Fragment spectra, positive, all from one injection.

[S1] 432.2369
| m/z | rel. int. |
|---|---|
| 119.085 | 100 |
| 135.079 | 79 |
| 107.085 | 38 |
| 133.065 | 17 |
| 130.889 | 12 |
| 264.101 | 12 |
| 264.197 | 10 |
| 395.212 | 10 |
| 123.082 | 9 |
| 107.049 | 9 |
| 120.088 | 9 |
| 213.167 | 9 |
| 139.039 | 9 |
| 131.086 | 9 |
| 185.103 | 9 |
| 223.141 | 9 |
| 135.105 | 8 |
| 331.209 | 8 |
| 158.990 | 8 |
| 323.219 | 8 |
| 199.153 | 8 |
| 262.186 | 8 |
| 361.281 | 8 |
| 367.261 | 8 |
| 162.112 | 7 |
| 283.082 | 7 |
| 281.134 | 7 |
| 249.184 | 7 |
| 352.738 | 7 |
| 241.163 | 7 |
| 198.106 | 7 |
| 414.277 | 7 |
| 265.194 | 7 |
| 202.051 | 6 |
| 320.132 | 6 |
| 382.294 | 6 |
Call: Ion formula probably C24H34NO6+. This scan alone may not settle the call. It comes off at 5.4 min.

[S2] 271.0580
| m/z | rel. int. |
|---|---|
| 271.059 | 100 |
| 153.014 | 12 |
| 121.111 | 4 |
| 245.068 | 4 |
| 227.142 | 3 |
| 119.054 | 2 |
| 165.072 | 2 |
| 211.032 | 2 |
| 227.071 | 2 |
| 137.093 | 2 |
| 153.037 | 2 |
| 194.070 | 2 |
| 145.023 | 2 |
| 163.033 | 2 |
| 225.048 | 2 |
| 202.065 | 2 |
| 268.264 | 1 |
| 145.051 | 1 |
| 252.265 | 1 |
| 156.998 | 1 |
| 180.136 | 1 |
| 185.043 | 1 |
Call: Composition C15H11O5+; not identified further. This scan alone may not settle the call. It comes off at 4.2 min.

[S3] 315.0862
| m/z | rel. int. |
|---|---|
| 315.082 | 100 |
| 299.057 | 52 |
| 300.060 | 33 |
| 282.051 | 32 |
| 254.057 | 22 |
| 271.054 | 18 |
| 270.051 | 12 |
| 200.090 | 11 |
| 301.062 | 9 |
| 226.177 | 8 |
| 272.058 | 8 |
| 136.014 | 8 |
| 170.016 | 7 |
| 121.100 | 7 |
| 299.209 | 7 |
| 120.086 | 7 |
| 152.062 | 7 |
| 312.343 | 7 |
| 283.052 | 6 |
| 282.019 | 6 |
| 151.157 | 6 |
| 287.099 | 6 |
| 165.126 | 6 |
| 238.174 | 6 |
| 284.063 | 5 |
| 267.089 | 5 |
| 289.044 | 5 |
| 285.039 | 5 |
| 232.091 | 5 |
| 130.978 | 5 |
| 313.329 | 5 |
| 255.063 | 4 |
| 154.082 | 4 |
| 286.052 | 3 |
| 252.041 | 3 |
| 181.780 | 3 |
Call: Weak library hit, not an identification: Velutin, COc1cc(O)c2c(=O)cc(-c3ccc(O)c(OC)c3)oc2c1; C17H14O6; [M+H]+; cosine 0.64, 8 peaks. Tentative formulas, best first: C17H15O6+, score 0.56. Top candidate: [M+H]+ of C17H14O6. If C17H15O6+: assigned ions: 299.057 C16H11O6+, 285.039 C15H9O6+. It comes off at 4.6 min.

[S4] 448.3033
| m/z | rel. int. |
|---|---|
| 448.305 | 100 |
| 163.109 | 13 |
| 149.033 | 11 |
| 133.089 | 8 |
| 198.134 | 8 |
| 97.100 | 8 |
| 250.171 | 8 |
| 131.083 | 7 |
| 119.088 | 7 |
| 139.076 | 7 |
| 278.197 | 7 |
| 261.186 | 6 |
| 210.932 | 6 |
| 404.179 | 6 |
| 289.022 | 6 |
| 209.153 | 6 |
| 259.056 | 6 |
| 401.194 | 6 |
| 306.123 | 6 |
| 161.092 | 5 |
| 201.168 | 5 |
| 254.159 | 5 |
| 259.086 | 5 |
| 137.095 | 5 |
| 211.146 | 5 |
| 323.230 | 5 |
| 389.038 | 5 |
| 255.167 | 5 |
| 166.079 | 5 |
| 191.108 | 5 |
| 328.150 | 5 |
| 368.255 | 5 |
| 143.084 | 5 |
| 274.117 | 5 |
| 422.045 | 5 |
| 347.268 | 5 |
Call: Ion formula probably C26H42NO5+. This scan alone may not settle the call. It comes off at 4.4 min.

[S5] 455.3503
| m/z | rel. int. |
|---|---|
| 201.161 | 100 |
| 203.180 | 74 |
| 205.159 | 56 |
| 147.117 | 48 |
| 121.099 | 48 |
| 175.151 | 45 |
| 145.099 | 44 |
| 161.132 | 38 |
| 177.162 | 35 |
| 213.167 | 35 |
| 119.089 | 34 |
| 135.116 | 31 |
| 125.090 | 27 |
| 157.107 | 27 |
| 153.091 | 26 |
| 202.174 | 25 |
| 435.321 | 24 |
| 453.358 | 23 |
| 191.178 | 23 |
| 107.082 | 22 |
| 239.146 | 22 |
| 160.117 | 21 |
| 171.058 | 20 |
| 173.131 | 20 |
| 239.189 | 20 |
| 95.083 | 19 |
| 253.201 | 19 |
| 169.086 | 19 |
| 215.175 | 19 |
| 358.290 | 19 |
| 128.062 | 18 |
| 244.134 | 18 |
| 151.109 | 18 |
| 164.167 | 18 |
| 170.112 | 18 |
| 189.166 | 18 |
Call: Main product ions: 205.159 C14H21O+, 203.180 C15H23+, 177.162 C13H21+, 161.132 C12H17+, 147.117 C11H15+, 135.116 C10H15+. Likely formula C30H46O3 ([M+H]+, ion C30H47O3+). Some main peaks are unassigned, so the spectrum may be mixed. It comes off at 5.4 min.

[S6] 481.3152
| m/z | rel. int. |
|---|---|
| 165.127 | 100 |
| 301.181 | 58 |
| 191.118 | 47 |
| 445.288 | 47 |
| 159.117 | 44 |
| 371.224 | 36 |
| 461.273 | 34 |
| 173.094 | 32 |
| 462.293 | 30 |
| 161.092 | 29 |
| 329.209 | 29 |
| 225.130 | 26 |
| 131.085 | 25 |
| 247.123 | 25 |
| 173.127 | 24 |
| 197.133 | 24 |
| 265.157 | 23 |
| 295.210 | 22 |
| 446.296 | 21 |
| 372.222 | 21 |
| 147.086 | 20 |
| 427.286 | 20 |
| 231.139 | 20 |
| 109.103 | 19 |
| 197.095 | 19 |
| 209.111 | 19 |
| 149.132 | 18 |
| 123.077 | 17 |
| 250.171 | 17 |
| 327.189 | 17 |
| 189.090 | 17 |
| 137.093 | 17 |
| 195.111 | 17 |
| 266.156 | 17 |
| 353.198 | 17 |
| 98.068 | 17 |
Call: Mass differences fit 3 H2O to 427.286. Low-mass fragments fit 159.117 C12H15+, 149.132 C11H17+. It comes off at 3.2 min.

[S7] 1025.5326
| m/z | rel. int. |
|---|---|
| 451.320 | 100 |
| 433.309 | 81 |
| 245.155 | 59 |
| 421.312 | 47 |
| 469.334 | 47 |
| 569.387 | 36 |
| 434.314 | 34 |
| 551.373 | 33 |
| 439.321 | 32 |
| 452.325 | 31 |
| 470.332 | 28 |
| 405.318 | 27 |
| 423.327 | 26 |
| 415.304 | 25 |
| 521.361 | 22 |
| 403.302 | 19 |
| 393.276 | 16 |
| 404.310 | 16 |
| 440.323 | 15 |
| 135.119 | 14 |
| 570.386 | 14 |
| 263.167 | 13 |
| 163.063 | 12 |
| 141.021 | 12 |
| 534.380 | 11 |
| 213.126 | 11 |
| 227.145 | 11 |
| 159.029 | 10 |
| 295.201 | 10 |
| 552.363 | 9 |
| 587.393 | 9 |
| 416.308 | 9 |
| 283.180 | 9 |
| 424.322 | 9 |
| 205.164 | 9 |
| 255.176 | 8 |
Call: Fragment formulas: 451.320 C30H43O3+, 433.309 C30H41O2+. Likely formula C52H80O20 ([M+H]+, ion C52H81O20+). It comes off at 5.2 min.

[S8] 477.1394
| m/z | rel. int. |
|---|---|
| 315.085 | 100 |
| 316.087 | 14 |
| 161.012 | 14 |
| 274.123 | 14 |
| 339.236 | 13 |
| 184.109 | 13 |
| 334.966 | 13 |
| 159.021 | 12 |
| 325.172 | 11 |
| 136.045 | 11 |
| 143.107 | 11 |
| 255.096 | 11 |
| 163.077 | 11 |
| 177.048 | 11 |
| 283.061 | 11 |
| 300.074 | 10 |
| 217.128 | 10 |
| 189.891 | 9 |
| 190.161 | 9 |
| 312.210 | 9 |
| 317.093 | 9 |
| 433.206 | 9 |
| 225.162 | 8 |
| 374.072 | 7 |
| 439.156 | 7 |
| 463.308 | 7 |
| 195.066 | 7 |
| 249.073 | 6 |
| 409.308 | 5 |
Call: Fragments: 315.085 C17H15O6+, 143.107 C8H15O2+. Likely formula C23H24O11 ([M+H]+, ion C23H25O11+). It comes off at 3.6 min.

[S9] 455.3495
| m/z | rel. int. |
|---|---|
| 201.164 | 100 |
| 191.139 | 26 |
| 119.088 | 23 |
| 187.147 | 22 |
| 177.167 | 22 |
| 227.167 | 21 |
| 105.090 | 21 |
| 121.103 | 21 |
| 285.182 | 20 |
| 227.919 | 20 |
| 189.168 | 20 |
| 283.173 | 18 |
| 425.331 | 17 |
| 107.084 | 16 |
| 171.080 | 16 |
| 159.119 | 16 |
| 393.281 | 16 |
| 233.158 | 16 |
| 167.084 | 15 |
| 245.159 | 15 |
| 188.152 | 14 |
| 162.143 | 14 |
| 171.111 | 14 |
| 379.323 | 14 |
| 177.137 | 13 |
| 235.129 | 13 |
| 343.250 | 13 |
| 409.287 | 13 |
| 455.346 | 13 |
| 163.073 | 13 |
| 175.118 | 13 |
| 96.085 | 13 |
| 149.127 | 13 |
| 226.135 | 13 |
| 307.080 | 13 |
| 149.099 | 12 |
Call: Main product ions: 201.164 C15H21+, 187.147 C14H19+, 105.090 C5H13O2+. Ion formula probably C30H47O3+. Some main peaks are unassigned, so the spectrum may be mixed. It comes off at 4.9 min.

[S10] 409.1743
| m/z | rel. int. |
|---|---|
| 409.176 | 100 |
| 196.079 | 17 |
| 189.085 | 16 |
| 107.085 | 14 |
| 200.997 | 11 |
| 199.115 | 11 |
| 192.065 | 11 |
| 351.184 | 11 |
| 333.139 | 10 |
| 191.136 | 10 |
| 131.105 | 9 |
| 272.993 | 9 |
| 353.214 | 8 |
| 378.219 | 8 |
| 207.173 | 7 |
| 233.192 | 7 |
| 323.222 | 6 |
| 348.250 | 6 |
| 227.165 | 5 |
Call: Ion formula probably C21H26N2NaO5+. Another ion of the same compound would help confirm this. It comes off at 5.3 min.

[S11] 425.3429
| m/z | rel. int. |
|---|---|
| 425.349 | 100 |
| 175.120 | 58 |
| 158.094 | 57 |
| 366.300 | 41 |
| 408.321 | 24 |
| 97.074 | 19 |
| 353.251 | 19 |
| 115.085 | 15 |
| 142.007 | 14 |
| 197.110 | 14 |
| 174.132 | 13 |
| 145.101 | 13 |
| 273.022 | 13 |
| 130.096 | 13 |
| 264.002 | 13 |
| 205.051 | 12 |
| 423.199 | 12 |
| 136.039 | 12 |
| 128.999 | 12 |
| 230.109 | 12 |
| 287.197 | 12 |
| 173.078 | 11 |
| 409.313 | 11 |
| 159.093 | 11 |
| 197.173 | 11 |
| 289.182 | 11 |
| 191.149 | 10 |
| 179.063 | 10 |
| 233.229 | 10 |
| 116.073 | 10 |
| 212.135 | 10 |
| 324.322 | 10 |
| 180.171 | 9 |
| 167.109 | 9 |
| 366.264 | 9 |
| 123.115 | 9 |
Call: Low-mass fragments fit 145.101 C11H13+, 115.085 C5H11N2O+. It comes off at 5.8 min.

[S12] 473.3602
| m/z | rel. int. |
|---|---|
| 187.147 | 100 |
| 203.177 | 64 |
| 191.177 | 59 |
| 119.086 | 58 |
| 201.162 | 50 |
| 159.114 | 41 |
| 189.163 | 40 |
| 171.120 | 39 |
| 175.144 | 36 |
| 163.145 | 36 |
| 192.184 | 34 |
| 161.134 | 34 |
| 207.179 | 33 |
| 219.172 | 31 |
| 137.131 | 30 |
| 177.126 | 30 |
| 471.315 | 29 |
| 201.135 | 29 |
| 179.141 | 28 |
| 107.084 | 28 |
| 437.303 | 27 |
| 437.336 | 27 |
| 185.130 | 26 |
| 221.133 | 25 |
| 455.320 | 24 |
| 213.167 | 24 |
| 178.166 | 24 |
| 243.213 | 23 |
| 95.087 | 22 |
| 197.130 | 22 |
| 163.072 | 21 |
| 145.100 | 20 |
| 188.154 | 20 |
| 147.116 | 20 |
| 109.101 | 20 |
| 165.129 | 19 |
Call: Assigned ions: 221.133 C17H17+, 189.163 C14H21+, 187.147 C14H19+, 177.126 C12H17O+, 161.134 C12H17+, 119.086 C9H11+. Composition C30H49O4+; not identified further. Some main peaks are unassigned, so the spectrum may be mixed. It comes off at 4.9 min.

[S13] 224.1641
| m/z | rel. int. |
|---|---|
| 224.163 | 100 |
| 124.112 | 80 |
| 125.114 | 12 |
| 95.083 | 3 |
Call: Tentative formulas, best first: C13H22NO2+, score 0.29. Low-mass fragments fit 124.112 C8H14N+. It comes off at 2.9 min.

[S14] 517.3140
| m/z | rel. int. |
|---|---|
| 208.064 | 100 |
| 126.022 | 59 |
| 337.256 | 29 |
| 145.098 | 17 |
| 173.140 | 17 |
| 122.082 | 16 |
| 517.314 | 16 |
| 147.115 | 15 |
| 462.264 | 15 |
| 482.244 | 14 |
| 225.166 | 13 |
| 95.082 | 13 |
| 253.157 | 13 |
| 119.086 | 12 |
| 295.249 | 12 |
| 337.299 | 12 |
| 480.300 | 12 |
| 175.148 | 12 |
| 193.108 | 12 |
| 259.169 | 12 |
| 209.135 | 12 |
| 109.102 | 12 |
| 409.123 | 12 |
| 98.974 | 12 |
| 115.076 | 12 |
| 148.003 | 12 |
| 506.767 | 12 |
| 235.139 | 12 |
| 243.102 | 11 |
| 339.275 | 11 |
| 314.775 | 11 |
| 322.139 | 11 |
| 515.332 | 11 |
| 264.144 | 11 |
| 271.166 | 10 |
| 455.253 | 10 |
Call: Composition C30H45O7+; not identified further. This scan alone may not settle the call. Some main peaks are unassigned, so the spectrum may be mixed. It comes off at 4.2 min.

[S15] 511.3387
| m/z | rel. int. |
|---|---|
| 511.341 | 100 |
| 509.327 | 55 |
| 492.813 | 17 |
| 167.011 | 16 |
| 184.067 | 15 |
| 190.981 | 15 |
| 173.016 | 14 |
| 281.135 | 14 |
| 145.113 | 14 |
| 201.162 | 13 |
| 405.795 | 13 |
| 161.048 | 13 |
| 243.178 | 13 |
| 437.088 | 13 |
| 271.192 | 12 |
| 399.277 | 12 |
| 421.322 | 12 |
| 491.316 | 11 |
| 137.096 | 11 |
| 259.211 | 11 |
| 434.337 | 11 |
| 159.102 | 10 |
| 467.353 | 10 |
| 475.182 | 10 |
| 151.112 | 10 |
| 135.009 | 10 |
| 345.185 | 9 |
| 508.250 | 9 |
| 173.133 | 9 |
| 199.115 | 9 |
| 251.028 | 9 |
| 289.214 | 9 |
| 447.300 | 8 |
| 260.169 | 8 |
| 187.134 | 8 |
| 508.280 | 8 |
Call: Ion formula probably C30H48NaO5+. Another ion of the same compound would help confirm this. It comes off at 5.5 min.

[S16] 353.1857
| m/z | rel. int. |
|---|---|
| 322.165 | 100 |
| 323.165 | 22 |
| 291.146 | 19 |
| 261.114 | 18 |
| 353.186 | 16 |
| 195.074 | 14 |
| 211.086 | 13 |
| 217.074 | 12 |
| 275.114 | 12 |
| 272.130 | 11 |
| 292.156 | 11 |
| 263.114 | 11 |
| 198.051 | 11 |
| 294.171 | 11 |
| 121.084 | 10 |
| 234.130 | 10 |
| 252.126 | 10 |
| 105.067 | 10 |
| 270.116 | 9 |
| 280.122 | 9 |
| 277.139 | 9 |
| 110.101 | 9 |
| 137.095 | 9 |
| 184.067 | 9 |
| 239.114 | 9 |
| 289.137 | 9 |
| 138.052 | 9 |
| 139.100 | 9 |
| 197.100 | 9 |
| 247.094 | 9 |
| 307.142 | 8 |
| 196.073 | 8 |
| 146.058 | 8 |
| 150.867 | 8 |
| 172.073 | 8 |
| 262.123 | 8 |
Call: Fragment formulas: 291.146 C19H19N2O+, 211.086 C13H11N2O+. [M+H]+ of C21H24N2O3, probably Gelsevirine, C=CC12CN(C)C3C4COC(CC41)C1(C(=O)N(OC)c4ccccc41)C32. It comes off at 3.1 min.
Candidates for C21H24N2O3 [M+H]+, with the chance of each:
- Gelsevirine, C=CC12CN(C)C3C4COC(CC41)C1(C(=O)N(OC)c4ccccc41)C32: 75%
- something else: 25%

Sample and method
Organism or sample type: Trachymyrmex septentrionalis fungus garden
MS platform: maXis
Run details: method: reverse phase C18, ESI positive, maXis Q-TOF; material: fungus garden; latitude and longitude as deposited: 34.41 N, 78.98 W; extract: dichloromethane-methanol 2:1
Data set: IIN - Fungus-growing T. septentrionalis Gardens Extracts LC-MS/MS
